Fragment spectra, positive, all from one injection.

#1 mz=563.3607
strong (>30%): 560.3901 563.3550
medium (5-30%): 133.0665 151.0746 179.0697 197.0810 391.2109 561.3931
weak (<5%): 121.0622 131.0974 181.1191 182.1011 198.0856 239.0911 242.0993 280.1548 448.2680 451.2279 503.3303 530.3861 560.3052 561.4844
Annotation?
Tentative composition C30H52NaO8+. tR 667 s.

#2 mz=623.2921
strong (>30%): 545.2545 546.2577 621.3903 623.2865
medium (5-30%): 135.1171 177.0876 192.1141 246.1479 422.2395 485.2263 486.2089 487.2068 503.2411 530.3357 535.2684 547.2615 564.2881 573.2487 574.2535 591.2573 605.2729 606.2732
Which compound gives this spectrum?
Likely formula C36H38N4O6 ([M+H]+, ion C36H39N4O6+). This scan alone may not settle the call. tR 639 s.
Peaks:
  m/z 623.2865 precursor
  m/z 605.2729 C36H37N4O5+ (loss of H2O)
  m/z 591.2573 C35H35N4O5+ (loss of CH4O)
  m/z 573.2487 C35H33N4O4+ (loss of CH6O2)
  m/z 564.2881 C35H38N3O4+ (loss of CHNO2)
  m/z 545.2545 C34H33N4O3+ (loss of C2H6O3)
  m/z 535.2684 C33H35N4O3+ (loss of C3H4O3)
  m/z 486.2089 C33H28NO3+
  m/z 485.2263 C33H29N2O2+
  m/z 192.1141 C10H14N3O+
  m/z 177.0876 C6H13N2O4+
  m/z 135.1171 C10H15+

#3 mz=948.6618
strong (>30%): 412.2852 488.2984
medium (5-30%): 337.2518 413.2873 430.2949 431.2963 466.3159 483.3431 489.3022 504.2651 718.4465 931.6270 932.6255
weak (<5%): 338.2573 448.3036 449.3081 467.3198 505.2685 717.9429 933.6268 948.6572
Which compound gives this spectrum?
Tentative composition C52H90N3O12+. Another ion of the same compound would help confirm this. tR 251 s.
Peaks:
  m/z 948.6572 precursor
  m/z 932.6255 C51H86N3O12+ (loss of CH4)
  m/z 931.6270 C52H87N2O12+ (loss of NH3)

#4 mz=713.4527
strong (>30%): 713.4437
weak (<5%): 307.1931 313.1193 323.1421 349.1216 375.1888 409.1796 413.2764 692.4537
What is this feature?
Tentative composition C36H66NaO12+. Another ion of the same compound would help confirm this. tR 406 s.
Peaks:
  m/z 713.4437 precursor
  m/z 413.2764 C19H41O9+
  m/z 409.1796 C19H30NaO8+
  m/z 307.1931 C18H27O4+

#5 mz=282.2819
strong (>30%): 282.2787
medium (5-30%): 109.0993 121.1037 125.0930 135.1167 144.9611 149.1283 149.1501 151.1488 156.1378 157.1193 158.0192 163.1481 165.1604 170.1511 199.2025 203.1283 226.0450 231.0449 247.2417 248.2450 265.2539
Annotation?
A weak lead: FA 18:1 amide, C18H35NO, [M+H]+. tR 559 s.

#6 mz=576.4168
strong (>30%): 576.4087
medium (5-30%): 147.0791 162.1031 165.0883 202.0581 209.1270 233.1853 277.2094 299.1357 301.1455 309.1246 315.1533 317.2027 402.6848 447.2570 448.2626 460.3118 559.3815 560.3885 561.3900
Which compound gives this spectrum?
The ion is C30H58NO9+. Likely class: Benzene and substituted derivatives. This scan alone may not settle the call. tR 413 s.
Peaks:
  m/z 576.4087 precursor
  m/z 559.3815 C30H55O9+ (loss of NH3)
  m/z 447.2570 C22H39O9+
  m/z 301.1455 C18H21O4+
  m/z 299.1357 C11H23O9+
  m/z 202.0581 C4H12NO8+
  m/z 147.0791 C10H11O+

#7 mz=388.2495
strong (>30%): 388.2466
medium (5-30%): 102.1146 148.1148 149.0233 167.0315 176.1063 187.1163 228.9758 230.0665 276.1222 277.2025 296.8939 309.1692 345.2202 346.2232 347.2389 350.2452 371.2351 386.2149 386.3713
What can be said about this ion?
Tentative composition C21H35NNaO4+. Another ion of the same compound would help confirm this. tR 519 s.

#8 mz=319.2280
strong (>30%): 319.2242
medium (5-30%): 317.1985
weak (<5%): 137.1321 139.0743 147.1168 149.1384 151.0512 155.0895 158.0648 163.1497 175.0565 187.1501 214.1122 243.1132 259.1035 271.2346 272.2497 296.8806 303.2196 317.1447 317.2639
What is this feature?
Tentative composition C20H31O3+. This scan alone may not settle the call. tR 466 s.

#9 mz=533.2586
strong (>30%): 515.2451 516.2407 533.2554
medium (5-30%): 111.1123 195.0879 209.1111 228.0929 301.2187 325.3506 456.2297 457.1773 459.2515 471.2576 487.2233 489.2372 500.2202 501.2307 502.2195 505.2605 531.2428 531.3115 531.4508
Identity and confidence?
Reads as siloxane background ion. This scan alone may not settle the call. tR 606 s.

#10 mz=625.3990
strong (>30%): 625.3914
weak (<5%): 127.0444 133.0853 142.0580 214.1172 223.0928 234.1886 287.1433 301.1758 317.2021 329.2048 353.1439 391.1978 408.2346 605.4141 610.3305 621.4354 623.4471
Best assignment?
Likely formula C32H58O10 ([M+Na]+, ion C32H58NaO10+). Another ion of the same compound would help confirm this. tR 409 s.
Peaks:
  m/z 625.3914 precursor
  m/z 301.1758 C17H26NaO3+
  m/z 223.0928 C10H16NaO4+
  m/z 133.0853 C6H13O3+

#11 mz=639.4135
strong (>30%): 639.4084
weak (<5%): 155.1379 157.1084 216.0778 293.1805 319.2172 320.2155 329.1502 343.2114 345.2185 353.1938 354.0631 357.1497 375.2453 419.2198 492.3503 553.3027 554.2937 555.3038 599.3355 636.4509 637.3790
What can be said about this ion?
Tentative composition C33H60NaO10+. Another ion of the same compound would help confirm this. tR 463 s.

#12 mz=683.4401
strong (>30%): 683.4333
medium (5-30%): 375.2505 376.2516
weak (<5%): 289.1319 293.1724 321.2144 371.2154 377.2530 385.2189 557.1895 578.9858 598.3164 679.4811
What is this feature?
Tentative composition C35H64NaO11+. Another ion of the same compound would help confirm this. tR 463 s.

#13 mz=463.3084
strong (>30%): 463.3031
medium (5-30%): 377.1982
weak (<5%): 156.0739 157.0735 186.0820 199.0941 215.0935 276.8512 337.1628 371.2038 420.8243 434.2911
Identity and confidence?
Tentatively C=CC(=C)CCC1(C)C(C)CC(OC)C23C(=CC(OC(=O)C(C)CC)CC12)C(OC)OC3O (C27H42O6, [M+H]+). tR 460 s.

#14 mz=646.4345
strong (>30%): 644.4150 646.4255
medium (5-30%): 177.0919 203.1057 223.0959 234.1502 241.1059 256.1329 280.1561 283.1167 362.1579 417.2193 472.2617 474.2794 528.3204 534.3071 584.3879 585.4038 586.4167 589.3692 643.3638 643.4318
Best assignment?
Tentative composition C35H61NNaO8+. This scan alone may not settle the call. tR 666 s.
Peaks:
  m/z 646.4255 precursor
  m/z 589.3692 C32H54NaO8+ (loss of C3H7N)
  m/z 586.4167 C35H56NO6+ (loss of H5NaO2)
  m/z 534.3071 C27H45NNaO8+
  m/z 474.2794 C25H41NNaO6+
  m/z 472.2617 C25H39NNaO6+
  m/z 362.1579 C17H25NNaO6+
  m/z 280.1561 C15H22NO4+
  m/z 234.1502 C14H20NO2+
  m/z 177.0919 C11H13O2+

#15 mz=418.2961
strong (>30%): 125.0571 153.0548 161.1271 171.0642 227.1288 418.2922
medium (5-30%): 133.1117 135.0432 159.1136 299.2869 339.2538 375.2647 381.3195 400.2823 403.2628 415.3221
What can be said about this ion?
Tentative composition C25H40NO4+. tR 588 s.
Peaks:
  m/z 418.2922 precursor
  m/z 400.2823 C25H38NO3+ (loss of H2O)
  m/z 339.2538 C20H35O4+ (loss of C5H5N)
  m/z 227.1288 C12H19O4+
  m/z 171.0642 C8H11O4+
  m/z 153.0548 C8H9O3+
  m/z 135.0432 C8H7O2+

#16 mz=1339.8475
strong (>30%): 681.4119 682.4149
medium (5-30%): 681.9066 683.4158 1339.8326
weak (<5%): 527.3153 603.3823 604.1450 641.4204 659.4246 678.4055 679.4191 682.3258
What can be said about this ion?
The ion is C84H116NaO12+. Some main peaks are unassigned, so the spectrum may be mixed. tR 579 s.

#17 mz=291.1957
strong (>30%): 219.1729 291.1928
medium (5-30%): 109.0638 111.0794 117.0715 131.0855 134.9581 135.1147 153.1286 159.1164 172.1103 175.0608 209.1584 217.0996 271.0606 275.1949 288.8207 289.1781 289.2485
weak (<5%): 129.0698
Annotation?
Tentative composition C18H27O3+. This scan alone may not settle the call. tR 373 s.
Peaks:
  m/z 291.1928 precursor
  m/z 219.1729 C15H23O+ (loss of C3H4O2)
  m/z 159.1164 C12H15+
  m/z 153.1286 C10H17O+
  m/z 131.0855 C10H11+
  m/z 129.0698 C10H9+
  m/z 117.0715 C9H9+
  m/z 111.0794 C7H11O+
  m/z 109.0638 C7H9O+

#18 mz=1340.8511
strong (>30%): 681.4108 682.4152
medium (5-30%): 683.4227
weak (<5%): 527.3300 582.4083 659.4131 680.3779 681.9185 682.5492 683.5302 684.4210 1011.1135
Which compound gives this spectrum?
Tentative composition C84H116NaO12+. What was isolated is the M+1 isotope of that ion. tR 580 s.

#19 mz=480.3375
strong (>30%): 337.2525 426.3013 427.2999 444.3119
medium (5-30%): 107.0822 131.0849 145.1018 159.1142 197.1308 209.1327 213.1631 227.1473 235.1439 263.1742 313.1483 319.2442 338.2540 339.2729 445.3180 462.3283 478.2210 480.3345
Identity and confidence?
Tentative composition C27H46NO6+. This scan alone may not settle the call. tR 262 s.
Ranked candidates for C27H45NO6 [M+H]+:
  Cholylsarcosine, CC(CCC(=O)N(C)CC(=O)O)C1CCC2C3C(O)CC4CC(O)CCC4(C)C3CC(O)C12C: 9%
  CC(CCNC(=O)CCC(=O)O)C1CCC2C3C(O)CC4CC(O)CCC4(C)C3CC(O)C12C: 3%
  Ala-CA, CC(NC(=O)CCC(C)C1CCC2C3C(O)CC4CC(O)CCC4(C)C3CC(O)C12C)C(=O)O: 3%
  not listed: 85%
Peaks:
  m/z 480.3345 precursor
  m/z 444.3119 C27H42NO4+ (loss of 2 H2O)
  m/z 426.3013 C27H40NO3+ (loss of 3 H2O)
  m/z 337.2525 C24H33O+
  m/z 319.2442 C24H31+
  m/z 213.1631 C16H21+
  m/z 209.1327 C16H17+
  m/z 197.1308 C15H17+
  m/z 145.1018 C11H13+
  m/z 131.0849 C10H11+

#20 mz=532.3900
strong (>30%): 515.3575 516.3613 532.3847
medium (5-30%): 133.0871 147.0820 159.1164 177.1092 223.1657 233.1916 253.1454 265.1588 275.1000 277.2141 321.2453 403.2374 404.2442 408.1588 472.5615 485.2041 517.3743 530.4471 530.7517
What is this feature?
[M+NH4]+ of C28H50O8, probably CC(C)(C)CC(C)(C)c1ccc(OCCOCCOCCOCCOCCOCCOCCO)cc1. Likely class: Benzene and substituted derivatives. tR 413 s.
Ranked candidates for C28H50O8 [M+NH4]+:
  CC(C)(C)CC(C)(C)c1ccc(OCCOCCOCCOCCOCCOCCOCCO)cc1: 73%
  CCCCCC(C)(C)c1ccc(OCCOCCOCCOCCOCCOCCOCCO)cc1: 4%
  not listed: 23%
Peaks:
  m/z 532.3847 precursor
  m/z 515.3575 C28H51O8+ (loss of NH3)
  m/z 403.2374 C20H35O8+ (*c1ccc(OCCOCCOCCOCCOCCOCCOCCO)cc1)
  m/z 277.2141 C18H29O2+ (*CCOCCOc1ccc(C(C)(C)CC(C)(C)C)cc1)
  m/z 265.1588 C19H21O+
  m/z 253.1454 C14H21O4+
  m/z 233.1916 C16H25O+ (*CCOc1ccc(C(C)(C)CC(C)(C)C)cc1)
  m/z 159.1164 C12H15+
  m/z 147.0820 C10H11O+

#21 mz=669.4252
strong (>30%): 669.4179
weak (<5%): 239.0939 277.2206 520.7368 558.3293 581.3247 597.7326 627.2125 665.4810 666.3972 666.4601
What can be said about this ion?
Tentative composition C34H62NaO11+. Another ion of the same compound would help confirm this. tR 407 s.

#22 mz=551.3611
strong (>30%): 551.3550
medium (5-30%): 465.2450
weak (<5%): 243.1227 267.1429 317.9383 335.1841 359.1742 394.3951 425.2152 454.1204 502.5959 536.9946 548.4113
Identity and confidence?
Tentative composition C31H51O8+. This scan alone may not settle the call. tR 455 s.
Peaks:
  m/z 551.3550 precursor
  m/z 465.2450 C25H37O8+ (loss of C6H14)
  m/z 425.2152 C22H33O8+
  m/z 359.1742 C17H27O8+
  m/z 335.1841 C19H27O5+
  m/z 267.1429 C11H23O7+
  m/z 243.1227 C12H19O5+

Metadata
Sample origin: Cyanobacteria
Mass spectrometer: maXis
Preparation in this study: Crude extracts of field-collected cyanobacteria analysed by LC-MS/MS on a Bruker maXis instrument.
Study design: A crude extract library of field-collected marine cyanobacteria from Panama and the Red Sea, profiled by LC-MS/MS for natural product discovery. Each run is a different field collection, with no designed comparison between groups.
Method: maXis LC-MS/MS
Material: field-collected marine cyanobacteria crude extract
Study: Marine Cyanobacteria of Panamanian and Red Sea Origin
